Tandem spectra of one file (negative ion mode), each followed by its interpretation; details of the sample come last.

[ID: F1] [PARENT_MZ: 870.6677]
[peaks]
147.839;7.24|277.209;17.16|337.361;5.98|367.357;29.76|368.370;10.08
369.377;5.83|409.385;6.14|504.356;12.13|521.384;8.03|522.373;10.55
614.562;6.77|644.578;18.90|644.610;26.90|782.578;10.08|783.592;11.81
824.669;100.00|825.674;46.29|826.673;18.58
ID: Tentative composition C49H92NO11-. Estimated probability 0.76. RT 5.5 min. Energy setting: 20.
Peak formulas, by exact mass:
  367.357 C24H47O2-
  369.377 C24H49O2-
  409.385 C30H49-
  504.356 C26H50NO8-
  521.384 C31H53O6-
  644.578 C42H76O4-•
  644.610 C43H80O3-•
  782.578 C44H80NO10- (C5H12O lost)
  783.592 C44H81NO10-•
  824.669 C48H90NO9- (CH2O2 lost)
  826.673 C48H92NO9- (CO2 lost)

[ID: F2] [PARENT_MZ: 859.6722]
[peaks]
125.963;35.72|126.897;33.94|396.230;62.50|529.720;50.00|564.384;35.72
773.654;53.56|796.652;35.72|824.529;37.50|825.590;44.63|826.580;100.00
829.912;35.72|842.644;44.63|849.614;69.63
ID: Tentative composition C52H91O9-. This scan alone may not settle the call. Much of the strong signal is not assigned to this ion. RT 6.2 min. Energy setting: 20.

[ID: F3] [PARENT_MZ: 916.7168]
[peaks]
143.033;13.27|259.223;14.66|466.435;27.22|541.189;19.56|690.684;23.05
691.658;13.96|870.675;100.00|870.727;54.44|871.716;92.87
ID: Probably HexCer 44:1;O4, C50H97NO10, as [M+HCOO]-. This scan alone may not settle the call. Estimated probability 0.86. RT 5.8 min. Energy setting: 20.
Peak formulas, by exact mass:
  691.658 C45H87O4-
  870.675 C50H94O11-•

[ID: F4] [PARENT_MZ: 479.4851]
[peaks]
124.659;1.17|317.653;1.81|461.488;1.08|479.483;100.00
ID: Composition C32H63O2-; not identified further. This scan alone may not settle the call. RT 6.8 min. Energy setting: 20.

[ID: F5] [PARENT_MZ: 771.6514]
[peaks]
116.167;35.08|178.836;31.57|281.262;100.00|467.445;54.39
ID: Tentative composition C49H87O6-. This scan alone may not settle the call. Much of the strong signal is not assigned to this ion. RT 6.2 min. Energy setting: 20.

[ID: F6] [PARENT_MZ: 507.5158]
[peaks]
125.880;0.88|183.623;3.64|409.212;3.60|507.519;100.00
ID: Tentative composition C34H67O2-. This scan alone may not settle the call. RT 7.4 min. Energy setting: 20.

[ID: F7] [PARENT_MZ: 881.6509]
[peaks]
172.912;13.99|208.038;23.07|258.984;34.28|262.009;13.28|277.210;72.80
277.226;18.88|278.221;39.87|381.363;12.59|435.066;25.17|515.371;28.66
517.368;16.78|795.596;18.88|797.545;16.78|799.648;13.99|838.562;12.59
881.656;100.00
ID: Tentative composition C54H89O9-. This scan alone may not settle the call. RT 5.6 min. Energy setting: 20.

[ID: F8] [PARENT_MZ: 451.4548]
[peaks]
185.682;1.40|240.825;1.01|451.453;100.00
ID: Tentative composition C30H59O2-. This scan alone may not settle the call. RT 6.4 min. Energy setting: 20.

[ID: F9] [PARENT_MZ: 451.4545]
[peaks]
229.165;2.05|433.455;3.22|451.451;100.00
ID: Tentative composition C30H59O2-. This scan alone may not settle the call. RT 6.4 min. Energy setting: 20.

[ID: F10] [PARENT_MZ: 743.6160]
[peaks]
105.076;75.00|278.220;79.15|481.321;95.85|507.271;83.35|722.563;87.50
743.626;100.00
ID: Tentative composition C47H83O6-. This scan alone may not settle the call. Much of the strong signal is not assigned to this ion. RT 5.7 min. Energy setting: 20.

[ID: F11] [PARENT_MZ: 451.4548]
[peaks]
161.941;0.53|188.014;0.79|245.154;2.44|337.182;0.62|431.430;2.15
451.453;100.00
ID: Tentative composition C30H59O2-. This scan alone may not settle the call. RT 6.3 min. Energy setting: 20.

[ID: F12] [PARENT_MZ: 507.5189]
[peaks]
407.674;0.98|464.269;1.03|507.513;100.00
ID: Tentative composition C34H67O2-. This scan alone may not settle the call. RT 7.4 min. Energy setting: 20.

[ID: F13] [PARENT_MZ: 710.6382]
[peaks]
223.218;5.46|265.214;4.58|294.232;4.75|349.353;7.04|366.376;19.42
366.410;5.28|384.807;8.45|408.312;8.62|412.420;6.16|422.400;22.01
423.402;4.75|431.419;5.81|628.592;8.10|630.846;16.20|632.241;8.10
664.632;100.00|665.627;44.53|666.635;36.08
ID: Composition C43H84NO6-; not identified further. This scan alone may not settle the call. RT 5.9 min. Energy setting: 20.

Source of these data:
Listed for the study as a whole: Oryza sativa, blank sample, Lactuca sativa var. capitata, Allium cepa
Acquired on: Waters Xevo G2 Q-Tof
Sample metadata: tissue: leaf, stem; organism: Benincasa hispida; cultivar: Naga tougan; growth med: soil (promix and vermiculite)
Project: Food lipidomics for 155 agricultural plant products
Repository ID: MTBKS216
